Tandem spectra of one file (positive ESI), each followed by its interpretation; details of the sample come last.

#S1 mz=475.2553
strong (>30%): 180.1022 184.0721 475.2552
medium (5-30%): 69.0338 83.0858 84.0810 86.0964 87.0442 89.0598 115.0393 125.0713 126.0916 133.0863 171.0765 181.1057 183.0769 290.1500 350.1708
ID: Small ions: 171.0765 C7H11N2O3+, 133.0863 C6H13O3+, 126.0916 C7H12NO+, 125.0713 C6H9N2O+, 115.0393 C5H7O3+, 89.0598 C4H9O2+, 87.0442 C4H7O2+, 86.0964 C5H12N+, 84.0810 C5H10N+, 83.0858 C6H11+, 69.0338 C4H5O+. Possible markers: 89.0598 (polyethylene glycol unit). Formula candidates: C24H35N4O6+ (score 0.34, explains 100%). Elutes at 3.0 min.

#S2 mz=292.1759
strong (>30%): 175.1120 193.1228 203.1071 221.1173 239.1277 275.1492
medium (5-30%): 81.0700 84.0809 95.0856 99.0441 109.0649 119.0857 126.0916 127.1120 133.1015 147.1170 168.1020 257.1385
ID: Tentative composition C13H26NO6+. (p = 0.80). Elutes at 3.1 min.
Fragment ions: m/z 81.0700 C6H9+ | m/z 84.0809 C5H10N+ | m/z 95.0856 C7H11+ | m/z 99.0441 C5H7O2+ | m/z 109.0649 C7H9O+ | m/z 119.0857 C9H11+ | m/z 126.0916 C7H12NO+ | m/z 127.1120 C8H15O+ | m/z 133.1015 C10H13+ | m/z 147.1170 C11H15+ | m/z 175.1120 C12H15O+ | m/z 193.1228 C12H17O2+ | m/z 203.1071 C13H15O2+ | m/z 221.1173 C13H17O3+ | m/z 239.1277 C13H19O4+ | m/z 257.1385 C13H21O5+ | m/z 275.1492 C13H23O6+

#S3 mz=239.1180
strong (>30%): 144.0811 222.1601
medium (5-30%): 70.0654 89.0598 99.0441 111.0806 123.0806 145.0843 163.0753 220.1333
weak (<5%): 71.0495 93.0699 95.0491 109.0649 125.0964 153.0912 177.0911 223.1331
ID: Tentative composition C15H15N2O+. This spectrum alone may not be enough to confirm it. (p = 0.71). Elutes at 2.6 min.
Fragment ions: m/z 70.0654 C4H8N+ | m/z 111.0806 C7H11O+ | m/z 123.0806 C8H11O+ | m/z 144.0811 C10H10N+

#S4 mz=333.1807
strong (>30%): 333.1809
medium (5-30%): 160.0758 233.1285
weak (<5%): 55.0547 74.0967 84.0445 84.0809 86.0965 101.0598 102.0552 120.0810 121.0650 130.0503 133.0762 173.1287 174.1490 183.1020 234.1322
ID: Tentative composition C18H25N2O4+. (p = 0.59). Elutes at 2.5 min.
Fragment ions: m/z 55.0547 C4H7+ | m/z 74.0967 C4H12N+ | m/z 84.0445 C4H6NO+ | m/z 84.0809 C5H10N+ | m/z 86.0965 C5H12N+ | m/z 101.0598 C5H9O2+ | m/z 102.0552 C4H8NO2+ | m/z 120.0810 C8H10N+ | m/z 121.0650 C8H9O+ | m/z 130.0503 C5H8NO3+ | m/z 133.0762 C8H9N2+ | m/z 160.0758 C10H10NO+ | m/z 173.1287 C8H17N2O2+ | m/z 174.1490 C9H20NO2+ | m/z 183.1020 C10H15O3+ | m/z 233.1285 C13H17N2O2+ | m/z 333.1809 precursor

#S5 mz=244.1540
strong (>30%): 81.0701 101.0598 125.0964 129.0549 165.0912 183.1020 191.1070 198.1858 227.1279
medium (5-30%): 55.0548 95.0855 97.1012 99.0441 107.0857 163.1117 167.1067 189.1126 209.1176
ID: Tentative composition C12H22NO4+. This scan alone may not settle the call. (p = 0.76). Elutes at 3.0 min.
Fragment ions: m/z 55.0548 C4H7+ | m/z 81.0701 C6H9+ | m/z 95.0855 C7H11+ | m/z 97.1012 C7H13+ | m/z 99.0441 C5H7O2+ | m/z 101.0598 C5H9O2+ | m/z 107.0857 C8H11+ | m/z 125.0964 C8H13O+ | m/z 129.0549 C6H9O3+ | m/z 163.1117 C11H15O+ | m/z 165.0912 C10H13O2+ | m/z 167.1067 C10H15O2+ | m/z 183.1020 C10H15O3+ | m/z 189.1126 C9H17O4+ | m/z 191.1070 C12H15O2+ | m/z 209.1176 C12H17O3+ | m/z 227.1279 C12H19O4+

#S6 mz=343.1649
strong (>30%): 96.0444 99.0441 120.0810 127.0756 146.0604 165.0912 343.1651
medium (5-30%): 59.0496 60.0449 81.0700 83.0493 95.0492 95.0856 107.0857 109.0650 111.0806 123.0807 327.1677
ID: Formula candidates: C19H23N2O4+ (score 0.73, explains 95%). Top candidate: [M+H]+ of C19H22N2O4. Assuming C19H23N2O4+: assigned ions: 165.0912 C10H13O2+, 146.0604 C9H8NO+, 127.0756 C7H11O2+, 123.0807 C8H11O+, 120.0810 C8H10N+, 111.0806 C7H11O+, 109.0650 C7H9O+, 107.0857 C8H11+, 99.0441 C5H7O2+, 96.0444 C5H6NO+, 95.0856 C7H11+, 95.0492 C6H7O+, 83.0493 C5H7O+, 81.0700 C6H9+, 60.0449 C2H6NO+, 59.0496 C3H7O+. Elutes at 3.1 min.

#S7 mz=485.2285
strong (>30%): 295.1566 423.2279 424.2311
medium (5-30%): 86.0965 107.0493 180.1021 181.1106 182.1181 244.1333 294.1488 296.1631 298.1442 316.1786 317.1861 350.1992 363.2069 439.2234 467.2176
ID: Small ions: 107.0493 C7H7O+, 86.0965 C5H12N+. Elutes at 2.6 min.

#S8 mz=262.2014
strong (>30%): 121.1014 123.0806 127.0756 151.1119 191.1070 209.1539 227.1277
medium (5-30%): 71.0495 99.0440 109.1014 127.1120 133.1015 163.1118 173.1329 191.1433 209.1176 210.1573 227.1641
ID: Likely formula C13H24O4 ([M+NH4]+, ion C13H28NO4+). (p = 0.88). Elutes at 2.6 min.
Fragment ions: m/z 71.0495 C4H7O+ | m/z 99.0440 C5H7O2+ | m/z 109.1014 C8H13+ | m/z 121.1014 C9H13+ | m/z 123.0806 C8H11O+ | m/z 127.0756 C7H11O2+ | m/z 127.1120 C8H15O+ | m/z 133.1015 C10H13+ | m/z 151.1119 C10H15O+ | m/z 163.1118 C11H15O+ | m/z 173.1329 C13H17+ | m/z 191.1433 C13H19O+ | m/z 209.1539 C13H21O2+ | m/z 227.1641 C13H23O3+

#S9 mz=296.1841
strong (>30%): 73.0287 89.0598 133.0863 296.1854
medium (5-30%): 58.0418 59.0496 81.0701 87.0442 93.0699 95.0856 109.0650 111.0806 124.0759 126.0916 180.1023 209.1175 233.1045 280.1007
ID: Tentative composition C14H27NNaO4+. This ion alone may not settle the call. (p = 0.85). Elutes at 2.8 min.
Fragment ions: m/z 59.0496 C3H7O+ | m/z 73.0287 C3H5O2+ | m/z 81.0701 C6H9+ | m/z 87.0442 C4H7O2+ | m/z 93.0699 C7H9+ | m/z 95.0856 C7H11+ | m/z 109.0650 C7H9O+ | m/z 111.0806 C7H11O+ | m/z 124.0759 C7H10NO+ | m/z 126.0916 C7H12NO+ | m/z 209.1175 C12H17O3+ | m/z 296.1854 precursor

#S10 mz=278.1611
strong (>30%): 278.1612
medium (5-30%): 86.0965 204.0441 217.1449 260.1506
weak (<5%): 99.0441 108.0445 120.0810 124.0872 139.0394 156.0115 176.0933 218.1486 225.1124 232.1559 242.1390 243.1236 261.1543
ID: Losses from the precursor: H2O to 260.1506. Formula candidates: C13H20N5O2+ (score 0.89, explains 66%). Top candidate: [M+H]+ of C13H19N5O2. Assuming C13H20N5O2+: fragments: 260.1506 C13H18N5O+, 243.1236 C13H15N4O+, 232.1559 C12H18N5+, 217.1449 C12H17N4+, 176.0933 C8H10N5+, 124.0872 C6H10N3+, 120.0810 C8H10N+, 108.0445 C6H6NO+, 99.0441 C5H7O2+, 86.0965 C5H12N+. Elutes at 2.5 min.

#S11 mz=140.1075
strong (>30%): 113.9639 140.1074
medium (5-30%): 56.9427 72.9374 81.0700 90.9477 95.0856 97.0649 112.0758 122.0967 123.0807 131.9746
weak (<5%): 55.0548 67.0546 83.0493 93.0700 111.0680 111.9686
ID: Tentative composition C8H14NO+. Elutes at 2.8 min.

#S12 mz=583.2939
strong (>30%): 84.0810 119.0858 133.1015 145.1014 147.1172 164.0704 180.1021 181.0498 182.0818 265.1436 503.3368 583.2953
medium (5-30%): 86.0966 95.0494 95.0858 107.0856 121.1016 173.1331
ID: Losses from the precursor: SO3 to 503.3368. Small ions: 173.1331 C13H17+, 147.1172 C11H15+, 145.1014 C11H13+, 133.1015 C10H13+, 121.1016 C9H13+, 119.0858 C9H11+, 107.0856 C8H11+, 95.0858 C7H11+, 95.0494 C6H7O+, 86.0966 C5H12N+, 84.0810 C5H10N+. Possible markers: 84.0810 (lysine or pipecolate immonium). Elutes at 3.2 min.

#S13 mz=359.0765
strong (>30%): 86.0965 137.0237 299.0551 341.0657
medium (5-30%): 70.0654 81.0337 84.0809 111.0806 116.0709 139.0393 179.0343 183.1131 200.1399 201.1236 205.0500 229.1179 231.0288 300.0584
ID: Losses from the precursor: H2O to 341.0657, C2H4O2 to 299.0551. Small ions: 139.0393 C7H7O3+, 116.0709 C5H10NO2+, 111.0806 C7H11O+, 86.0965 C5H12N+, 84.0809 C5H10N+, 81.0337 C5H5O+, 70.0654 C4H8N+. Possible markers: 86.0965 (leucine or isoleucine immonium), 84.0809 (lysine or pipecolate immonium), 70.0654 (proline immonium). Formula candidates: C10H21N2O8P2+ (score 0.15, explains 88%). Elutes at 2.6 min.

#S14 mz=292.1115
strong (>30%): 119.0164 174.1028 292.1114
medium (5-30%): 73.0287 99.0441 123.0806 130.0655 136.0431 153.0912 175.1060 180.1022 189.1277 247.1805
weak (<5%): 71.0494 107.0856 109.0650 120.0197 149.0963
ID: Tentative composition C14H18N3O2S+. (p = 0.82). Elutes at 2.7 min.
Fragment ions: m/z 71.0494 C4H7O+ | m/z 73.0287 C3H5O2+ | m/z 99.0441 C5H7O2+ | m/z 107.0856 C8H11+ | m/z 109.0650 C7H9O+ | m/z 119.0164 C4H7O2S+ | m/z 123.0806 C8H11O+ | m/z 130.0655 C9H8N+ | m/z 136.0431 C4H10NO2S+ | m/z 149.0963 C10H13O+ | m/z 153.0912 C9H13O2+ | m/z 174.1028 C10H12N3+ | m/z 180.1022 C10H14NO2+ | m/z 189.1277 C13H17O+ | m/z 292.1114 precursor

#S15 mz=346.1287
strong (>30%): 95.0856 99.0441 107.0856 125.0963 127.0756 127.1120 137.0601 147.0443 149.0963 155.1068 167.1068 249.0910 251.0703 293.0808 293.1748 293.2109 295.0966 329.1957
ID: Tentative composition C18H20NO6+. (p = 0.86). Elutes at 3.1 min.
Fragment ions: m/z 95.0856 C7H11+ | m/z 99.0441 C5H7O2+ | m/z 107.0856 C8H11+ | m/z 125.0963 C8H13O+ | m/z 127.0756 C7H11O2+ | m/z 127.1120 C8H15O+ | m/z 137.0601 C8H9O2+ | m/z 147.0443 C9H7O2+ | m/z 149.0963 C10H13O+ | m/z 155.1068 C9H15O2+ | m/z 167.1068 C10H15O2+ | m/z 249.0910 C17H13O2+ | m/z 251.0703 C16H11O3+ | m/z 293.0808 C18H13O4+
Candidates for C18H16O6 [M+NH4]+, with the chance of each: Frenolicin B, CCCC1OC2CC(=O)OC2C2=C1C(=O)c1c(O)cccc1C2=O: 0.10 | none of these: 0.90

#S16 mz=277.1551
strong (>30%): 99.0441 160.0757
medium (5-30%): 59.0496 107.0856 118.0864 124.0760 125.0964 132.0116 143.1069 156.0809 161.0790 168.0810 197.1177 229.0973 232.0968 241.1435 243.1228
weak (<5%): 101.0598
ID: Tentative composition C15H21N2O3+. (p = 0.65). Elutes at 2.7 min.
Fragment ions: m/z 59.0496 C3H7O+ | m/z 99.0441 C5H7O2+ | m/z 101.0598 C5H9O2+ | m/z 107.0856 C8H11+ | m/z 118.0864 C5H12NO2+ | m/z 124.0760 C7H10NO+ | m/z 125.0964 C8H13O+ | m/z 143.1069 C8H15O2+ | m/z 156.0809 C11H10N+ | m/z 160.0757 C10H10NO+ | m/z 168.0810 C12H10N+ | m/z 197.1177 C11H17O3+ | m/z 229.0973 C13H13N2O2+ | m/z 232.0968 C13H14NO3+

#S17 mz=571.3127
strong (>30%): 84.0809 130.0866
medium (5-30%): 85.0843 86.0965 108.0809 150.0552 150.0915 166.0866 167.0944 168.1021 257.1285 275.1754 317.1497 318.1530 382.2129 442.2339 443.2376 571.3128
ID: Small ions: 166.0866 C9H12NO2+, 150.0915 C9H12NO+, 130.0866 C6H12NO2+, 108.0809 C7H10N+, 86.0965 C5H12N+, 84.0809 C5H10N+. Possible markers: 84.0809 (lysine or pipecolate immonium). Formula candidates: C30H43N4O7+ (score 0.34, explains 93%). Elutes at 2.9 min.

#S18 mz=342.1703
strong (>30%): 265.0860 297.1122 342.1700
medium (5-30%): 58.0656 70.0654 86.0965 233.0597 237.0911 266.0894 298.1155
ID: Likely formula C20H24NO4 ([M]+, ion C20H24NO4+). (p = 0.85). Elutes at 2.6 min.
Fragment ions: m/z 58.0656 C3H8N+ | m/z 70.0654 C4H8N+ | m/z 86.0965 C5H12N+ | m/z 237.0911 C16H13O2+ | m/z 265.0860 C17H13O3+ | m/z 297.1122 C18H17O4+ | m/z 342.1700 precursor

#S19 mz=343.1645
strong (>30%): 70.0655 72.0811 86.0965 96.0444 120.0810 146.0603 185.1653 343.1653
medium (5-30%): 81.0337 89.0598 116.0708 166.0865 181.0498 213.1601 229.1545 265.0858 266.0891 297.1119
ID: Small ions: 120.0810 C8H10N+, 116.0708 C5H10NO2+, 96.0444 C5H6NO+, 89.0598 C4H9O2+, 86.0965 C5H12N+, 81.0337 C5H5O+, 72.0811 C4H10N+, 70.0655 C4H8N+. Possible markers: 120.0810 (phenylalanine immonium), 89.0598 (polyethylene glycol unit), 86.0965 (leucine or isoleucine immonium). Formula candidates: C19H23N2O4+ (score 0.26, explains 97%). Elutes at 2.6 min.

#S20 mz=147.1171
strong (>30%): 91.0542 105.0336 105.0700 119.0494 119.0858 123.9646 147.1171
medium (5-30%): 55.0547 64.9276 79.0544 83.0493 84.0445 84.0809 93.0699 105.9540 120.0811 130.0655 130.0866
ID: Losses from the precursor: C2H4 to 119.0858, C3H6 to 105.0700, C4H8 to 91.0542, C5H8 to 79.0544. Small ions: 119.0858 C9H11+, 105.0700 C8H9+, 93.0699 C7H9+, 91.0542 C7H7+, 79.0544 C6H7+, 55.0547 C4H7+. Possible markers: 91.0542 (benzyl or tropylium). Elutes at 3.1 min.

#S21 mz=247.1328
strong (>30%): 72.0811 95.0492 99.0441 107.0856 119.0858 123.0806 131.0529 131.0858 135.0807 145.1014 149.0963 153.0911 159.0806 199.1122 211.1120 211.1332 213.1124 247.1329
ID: The ion is C15H19O3+. (p = 1.00). Elutes at 2.5 min.
Fragment ions: m/z 95.0492 C6H7O+ | m/z 99.0441 C5H7O2+ | m/z 107.0856 C8H11+ | m/z 119.0858 C9H11+ | m/z 123.0806 C8H11O+ | m/z 131.0858 C10H11+ | m/z 135.0807 C9H11O+ | m/z 145.1014 C11H13+ | m/z 149.0963 C10H13O+ | m/z 153.0911 C9H13O2+ | m/z 159.0806 C11H11O+ | m/z 199.1122 C14H15O+ | m/z 211.1120 C15H15O+ | m/z 247.1329 precursor

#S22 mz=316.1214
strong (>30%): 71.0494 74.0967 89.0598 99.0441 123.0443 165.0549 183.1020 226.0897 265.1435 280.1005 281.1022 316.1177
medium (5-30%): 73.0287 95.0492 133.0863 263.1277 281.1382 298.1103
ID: Likely formula C14H21NO5S ([M+H]+, ion C14H22NO5S+). (p = 0.81). Elutes at 2.8 min.
Fragment ions: m/z 71.0494 C4H7O+ | m/z 73.0287 C3H5O2+ | m/z 74.0967 C4H12N+ | m/z 89.0598 C4H9O2+ | m/z 95.0492 C6H7O+ | m/z 99.0441 C5H7O2+ | m/z 123.0443 C7H7O2+ | m/z 133.0863 C6H13O3+ | m/z 165.0549 C9H9O3+ | m/z 183.1020 C10H15O3+ | m/z 226.0897 C11H16NO2S+ | m/z 280.1005 C14H18NO3S+ | m/z 298.1103 C14H20NO4S+

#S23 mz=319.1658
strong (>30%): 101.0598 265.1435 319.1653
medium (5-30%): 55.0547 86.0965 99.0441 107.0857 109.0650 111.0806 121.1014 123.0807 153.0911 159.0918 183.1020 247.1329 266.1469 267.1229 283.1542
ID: Tentative composition C17H23N2O4+. This scan alone may not settle the call. (p = 0.74). Elutes at 2.7 min.
Fragment ions: m/z 55.0547 C4H7+ | m/z 86.0965 C5H12N+ | m/z 99.0441 C5H7O2+ | m/z 101.0598 C5H9O2+ | m/z 107.0857 C8H11+ | m/z 109.0650 C7H9O+ | m/z 111.0806 C7H11O+ | m/z 121.1014 C9H13+ | m/z 123.0807 C8H11O+ | m/z 153.0911 C9H13O2+ | m/z 159.0918 C10H11N2+ | m/z 183.1020 C10H15O3+ | m/z 247.1329 C15H19O3+ | m/z 265.1435 C15H21O4+ | m/z 319.1653 precursor

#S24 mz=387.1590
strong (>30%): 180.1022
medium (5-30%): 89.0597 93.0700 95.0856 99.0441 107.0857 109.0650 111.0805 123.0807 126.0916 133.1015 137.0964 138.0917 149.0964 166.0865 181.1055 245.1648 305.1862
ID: Tentative composition C17H27N2O6S+. (p = 0.57). Elutes at 3.1 min.
Fragment ions: m/z 89.0597 C4H9O2+ | m/z 93.0700 C7H9+ | m/z 95.0856 C7H11+ | m/z 99.0441 C5H7O2+ | m/z 107.0857 C8H11+ | m/z 109.0650 C7H9O+ | m/z 111.0805 C7H11O+ | m/z 123.0807 C8H11O+ | m/z 126.0916 C7H12NO+ | m/z 133.1015 C10H13+ | m/z 137.0964 C9H13O+ | m/z 138.0917 C8H12NO+ | m/z 149.0964 C10H13O+ | m/z 166.0865 C9H12NO2+ | m/z 180.1022 C10H14NO2+ | m/z 245.1648 C15H21N2O+ | m/z 305.1862 C17H25N2O3+
Candidates for C17H26N2O6S [M+H]+, with the chance of each: Cc1ccc(S(=O)(=O)NCC2OC(CO)C(O)C2N2CCOCC2)cc1: 0.20 | none of these: 0.80

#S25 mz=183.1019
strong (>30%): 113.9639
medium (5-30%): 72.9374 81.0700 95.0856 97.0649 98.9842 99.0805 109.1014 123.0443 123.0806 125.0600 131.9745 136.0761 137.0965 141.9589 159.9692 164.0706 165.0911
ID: Likely formula C10H14O3 ([M+H]+, ion C10H15O3+). Much of the strong signal is not assigned to this ion. Elutes at 3.0 min.

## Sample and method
Organism or sample type: Homo sapiens
MS platform: Q Exactive
Study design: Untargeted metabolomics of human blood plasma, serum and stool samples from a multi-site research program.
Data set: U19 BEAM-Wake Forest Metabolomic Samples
